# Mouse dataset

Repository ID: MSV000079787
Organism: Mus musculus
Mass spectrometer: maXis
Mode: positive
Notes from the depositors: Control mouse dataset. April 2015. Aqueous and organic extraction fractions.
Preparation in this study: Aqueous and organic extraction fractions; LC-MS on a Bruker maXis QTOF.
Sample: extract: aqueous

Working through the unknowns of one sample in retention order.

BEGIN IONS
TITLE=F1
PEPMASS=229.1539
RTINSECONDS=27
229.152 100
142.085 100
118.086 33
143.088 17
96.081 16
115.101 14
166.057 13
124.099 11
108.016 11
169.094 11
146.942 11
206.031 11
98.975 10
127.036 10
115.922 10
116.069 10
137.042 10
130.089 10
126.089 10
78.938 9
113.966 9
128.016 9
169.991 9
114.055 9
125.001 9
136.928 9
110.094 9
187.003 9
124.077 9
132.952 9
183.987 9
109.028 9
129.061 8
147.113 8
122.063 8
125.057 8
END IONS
Ion formula probably C11H21N2O3+. Confidence 0.56.

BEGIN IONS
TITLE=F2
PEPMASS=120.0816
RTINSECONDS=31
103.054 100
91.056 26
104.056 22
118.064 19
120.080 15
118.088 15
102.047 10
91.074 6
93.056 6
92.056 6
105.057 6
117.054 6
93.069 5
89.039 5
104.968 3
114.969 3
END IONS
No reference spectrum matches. No formula scored well. Precursor loses NH3 to 103.054. Fragments with one fitting formula: 103.054 C8H7+, 93.069 C7H9+.

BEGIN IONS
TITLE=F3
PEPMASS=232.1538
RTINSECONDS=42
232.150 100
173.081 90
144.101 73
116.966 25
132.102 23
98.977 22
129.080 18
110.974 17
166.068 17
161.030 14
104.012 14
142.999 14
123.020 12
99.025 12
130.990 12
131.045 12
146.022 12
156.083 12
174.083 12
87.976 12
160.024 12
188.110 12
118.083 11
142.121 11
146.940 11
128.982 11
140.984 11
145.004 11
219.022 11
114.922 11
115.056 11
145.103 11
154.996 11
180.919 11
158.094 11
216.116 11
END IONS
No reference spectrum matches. Candidate ion formulas, none certain: C11H22NO4+, score 0.13. Precursor loses C3H9N to 173.081. Fragments with one fitting formula: 132.102 C6H14NO2+.

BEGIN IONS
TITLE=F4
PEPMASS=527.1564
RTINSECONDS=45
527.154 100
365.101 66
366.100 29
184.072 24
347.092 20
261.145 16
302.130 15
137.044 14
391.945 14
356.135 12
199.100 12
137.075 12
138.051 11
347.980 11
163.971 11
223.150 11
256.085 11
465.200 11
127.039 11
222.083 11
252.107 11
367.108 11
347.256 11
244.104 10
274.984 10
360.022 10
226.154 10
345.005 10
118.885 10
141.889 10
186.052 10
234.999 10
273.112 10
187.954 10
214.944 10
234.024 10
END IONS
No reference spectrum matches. No formula scored well. Precursor loses C6H12O6 to 347.092.

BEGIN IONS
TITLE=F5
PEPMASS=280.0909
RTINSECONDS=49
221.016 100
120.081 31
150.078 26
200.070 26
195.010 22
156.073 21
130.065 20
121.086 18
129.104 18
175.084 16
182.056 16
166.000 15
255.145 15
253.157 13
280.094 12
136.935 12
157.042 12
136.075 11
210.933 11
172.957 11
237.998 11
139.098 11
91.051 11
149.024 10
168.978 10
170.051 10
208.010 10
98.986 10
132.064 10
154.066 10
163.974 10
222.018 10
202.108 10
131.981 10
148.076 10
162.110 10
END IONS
Ion formula probably C8H20NNaO6P+. This ion alone may not settle the call.

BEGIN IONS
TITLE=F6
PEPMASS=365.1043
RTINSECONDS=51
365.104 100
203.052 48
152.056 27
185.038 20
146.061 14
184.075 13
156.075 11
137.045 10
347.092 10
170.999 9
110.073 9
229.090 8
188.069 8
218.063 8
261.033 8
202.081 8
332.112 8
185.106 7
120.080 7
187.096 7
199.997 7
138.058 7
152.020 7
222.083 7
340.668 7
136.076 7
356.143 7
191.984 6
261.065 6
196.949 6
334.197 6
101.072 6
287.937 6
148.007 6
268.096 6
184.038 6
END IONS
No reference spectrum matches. No formula scored well. Precursor loses H2O to 347.092, C6H10O5 to 203.052. Fragments with one fitting formula: 136.076 C8H10NO+, 101.072 C4H9N2O+.

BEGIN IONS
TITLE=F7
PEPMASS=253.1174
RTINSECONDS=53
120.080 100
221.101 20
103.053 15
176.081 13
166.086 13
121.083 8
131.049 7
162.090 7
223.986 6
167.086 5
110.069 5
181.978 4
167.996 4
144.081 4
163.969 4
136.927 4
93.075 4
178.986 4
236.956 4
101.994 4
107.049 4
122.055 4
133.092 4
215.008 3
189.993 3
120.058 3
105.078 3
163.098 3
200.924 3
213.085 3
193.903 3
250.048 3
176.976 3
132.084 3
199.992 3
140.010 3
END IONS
Peaks explained: 166.086 C9H12NO2+, 162.090 C10H12NO+, 144.081 C10H10N+, 131.049 C9H7O+, 120.080 C8H10N+, 103.053 C8H7+. Ion C12H17N2O4+, likely [M+H]+ of C12H16N2O4; structure open. Class: Carboxylic acids and derivatives. Confidence 0.89.

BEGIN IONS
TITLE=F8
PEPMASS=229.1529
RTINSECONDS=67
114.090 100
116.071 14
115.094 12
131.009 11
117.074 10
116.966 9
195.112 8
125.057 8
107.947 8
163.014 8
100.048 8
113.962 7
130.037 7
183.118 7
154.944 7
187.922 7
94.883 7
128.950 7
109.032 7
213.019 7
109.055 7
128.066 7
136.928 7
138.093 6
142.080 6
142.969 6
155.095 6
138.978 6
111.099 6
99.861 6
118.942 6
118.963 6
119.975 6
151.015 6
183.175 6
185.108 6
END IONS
Ion formula probably C11H21N2O3+. This spectrum alone may not be enough to confirm it. Confidence 0.66.

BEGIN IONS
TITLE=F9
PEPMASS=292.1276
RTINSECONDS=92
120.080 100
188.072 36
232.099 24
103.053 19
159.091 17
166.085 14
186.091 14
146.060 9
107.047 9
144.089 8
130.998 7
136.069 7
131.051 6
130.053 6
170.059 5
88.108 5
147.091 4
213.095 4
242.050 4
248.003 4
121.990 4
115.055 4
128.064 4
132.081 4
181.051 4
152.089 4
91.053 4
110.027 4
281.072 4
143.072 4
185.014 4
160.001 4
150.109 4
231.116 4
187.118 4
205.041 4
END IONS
Ion formula probably C14H18N3O4+. A better scan would help confirm this. Confidence 0.73.
Possible structures for C14H17N3O4 [M+H]+ (probability): 41% NC(CO)C(=O)NC(Cc1c[nH]c2ccccc12)C(=O)O; 59% none of these

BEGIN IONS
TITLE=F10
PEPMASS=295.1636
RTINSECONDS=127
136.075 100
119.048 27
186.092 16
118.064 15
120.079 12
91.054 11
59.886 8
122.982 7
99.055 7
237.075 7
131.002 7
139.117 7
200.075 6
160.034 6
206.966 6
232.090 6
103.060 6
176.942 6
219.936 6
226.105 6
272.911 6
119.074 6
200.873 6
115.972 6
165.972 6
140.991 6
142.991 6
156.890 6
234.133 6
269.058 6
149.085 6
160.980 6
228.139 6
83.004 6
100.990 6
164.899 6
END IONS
Main product ions: 136.075 C8H10NO+, 119.048 C8H7O+. Tentatively H-Leu-Tyr-OH, CC(C)CC(N)C(=O)NC(Cc1ccc(O)cc1)C(=O)O or a related isomer (C15H22N2O4, [M+H]+). Class: Carboxylic acids and derivatives. Confidence 0.56.

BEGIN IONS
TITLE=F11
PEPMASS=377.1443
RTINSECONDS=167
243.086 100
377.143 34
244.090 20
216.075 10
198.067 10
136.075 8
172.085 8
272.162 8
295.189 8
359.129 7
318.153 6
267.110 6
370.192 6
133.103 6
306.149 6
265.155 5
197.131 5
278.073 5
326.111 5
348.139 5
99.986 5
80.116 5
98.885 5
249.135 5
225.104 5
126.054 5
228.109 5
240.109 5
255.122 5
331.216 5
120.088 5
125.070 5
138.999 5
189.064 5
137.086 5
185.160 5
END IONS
Main product ions: 265.155 C14H21N2O3+, 216.075 C11H10N3O2+, 197.131 C15H17+, 136.075 C8H10NO+. Likely Riboflavin, Cc1cc2nc3c(=O)[nH]c(=O)nc-3n(CC(O)C(O)C(O)CO)c2cc1C (C17H20N4O6, [M+H]+). Confidence 0.71.
Possible structures for C17H20N4O6 [M+H]+ (probability): 71% Riboflavin, Cc1cc2nc3c(=O)[nH]c(=O)nc-3n(CC(O)C(O)C(O)CO)c2cc1C; 9% Cc1cc2nc(-c3nnco3)c(=O)n(CC(O)C(O)C(O)CO)c2cc1C; 4% Cc1cc2nc3[nH]c(=O)n(CC(O)C(O)C(O)CO)c(=O)c3nc2cc1C; 4% Cc1cccc2c1nc1c(=O)n(C)c(=O)nc-1n2CC(O)C(O)C(O)CO; 12% none of these

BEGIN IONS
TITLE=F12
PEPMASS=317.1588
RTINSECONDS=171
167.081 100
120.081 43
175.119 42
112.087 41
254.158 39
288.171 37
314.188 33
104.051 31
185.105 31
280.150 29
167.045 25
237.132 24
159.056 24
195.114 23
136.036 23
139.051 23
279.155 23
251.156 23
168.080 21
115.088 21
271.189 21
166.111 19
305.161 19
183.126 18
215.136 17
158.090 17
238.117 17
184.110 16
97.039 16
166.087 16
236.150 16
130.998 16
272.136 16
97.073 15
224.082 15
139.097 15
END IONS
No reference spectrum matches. No formula scored well. Precursor loses CH3NO to 272.136. Fragments with one fitting formula: 166.087 C9H12NO2+, 120.081 C8H10N+, 97.039 C4H5N2O+. Possible markers: 120.081 (phenylalanine immonium).

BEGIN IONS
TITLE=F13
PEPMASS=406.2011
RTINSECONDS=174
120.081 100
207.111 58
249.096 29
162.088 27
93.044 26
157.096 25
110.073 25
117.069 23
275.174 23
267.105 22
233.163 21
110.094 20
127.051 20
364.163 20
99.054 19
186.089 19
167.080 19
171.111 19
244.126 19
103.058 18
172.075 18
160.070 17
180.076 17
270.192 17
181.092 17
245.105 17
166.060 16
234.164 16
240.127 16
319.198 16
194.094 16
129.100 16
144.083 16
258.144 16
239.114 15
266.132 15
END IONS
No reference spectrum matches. No formula scored well. Fragments with one fitting formula: 120.081 C8H10N+, 93.044 C5H5N2+. Possible markers: 120.081 (phenylalanine immonium).

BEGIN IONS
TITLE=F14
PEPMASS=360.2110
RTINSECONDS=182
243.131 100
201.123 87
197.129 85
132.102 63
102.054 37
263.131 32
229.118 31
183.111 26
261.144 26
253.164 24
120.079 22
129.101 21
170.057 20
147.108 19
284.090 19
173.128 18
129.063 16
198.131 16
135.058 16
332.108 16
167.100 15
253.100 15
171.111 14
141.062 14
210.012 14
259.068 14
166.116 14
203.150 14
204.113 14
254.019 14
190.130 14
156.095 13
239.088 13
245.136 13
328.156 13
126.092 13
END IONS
Assigned ions: 201.123 C9H17N2O3+, 197.129 C10H17N2O2+, 132.102 C6H14NO2+. Ion formula probably C16H30N3O6+. Confidence 0.80.
Possible structures for C16H29N3O6 [M+H]+ (probability): 7% Val-Glu-Leu, CC(C)CC(NC(=O)C(CCC(=O)O)NC(=O)C(N)C(C)C)C(=O)O; 6% Val-Glu-Ile, CCC(C)C(NC(=O)C(CCC(=O)O)NC(=O)C(N)C(C)C)C(=O)O; 4% CCCC(N)C(=O)NC(CCC(=O)O)C(=O)NC(C(=O)O)C(C)CC (in silico); 4% CCCC(N)C(=O)NC(CCC(=O)O)C(=O)NC(CC(C)C)C(=O)O (in silico); 79% none of these

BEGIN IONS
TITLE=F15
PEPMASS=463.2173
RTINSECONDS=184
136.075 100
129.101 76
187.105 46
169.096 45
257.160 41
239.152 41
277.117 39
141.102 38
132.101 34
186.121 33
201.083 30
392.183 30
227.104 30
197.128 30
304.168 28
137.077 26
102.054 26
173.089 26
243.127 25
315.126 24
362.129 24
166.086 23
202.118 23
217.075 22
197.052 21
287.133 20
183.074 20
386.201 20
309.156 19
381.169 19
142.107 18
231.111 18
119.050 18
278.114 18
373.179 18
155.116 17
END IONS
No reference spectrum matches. No formula scored well. Fragments with one fitting formula: 141.102 C7H13N2O+, 102.054 C4H8NO2+.

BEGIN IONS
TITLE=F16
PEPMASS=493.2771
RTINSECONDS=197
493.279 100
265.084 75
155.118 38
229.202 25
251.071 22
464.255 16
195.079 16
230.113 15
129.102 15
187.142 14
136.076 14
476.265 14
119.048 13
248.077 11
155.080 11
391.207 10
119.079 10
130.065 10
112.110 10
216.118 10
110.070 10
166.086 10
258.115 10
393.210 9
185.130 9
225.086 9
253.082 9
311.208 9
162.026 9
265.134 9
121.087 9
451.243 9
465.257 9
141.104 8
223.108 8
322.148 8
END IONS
Ion C28H37N4O4+, likely [M+H]+ of C28H36N4O4; structure open. A better scan would help confirm this. Confidence 0.77.
Possible structures for C28H36N4O4 [M+H]+ (probability): 25% O=C1C2c3cc(ccc3OC2c2ccc(O)cc2)C2CC(O)=NCCCN1CCCCNCCCN2; 9% O=C1CC2NCCCNCCCCN(CCCN1)C(=O)C=Cc1ccc(O)c(c1)Oc1ccc2cc1; 8% O=C1CC2NCCCNCCCCN(CCCN1)C(=O)C1c3c(cccc32)OC1c1ccc(O)cc1; 4% O=C1CC2NCCCCNCCCN(CCCN1)C(=O)C1c3cc2ccc3OC1c1ccc(O)cc1; 54% none of these
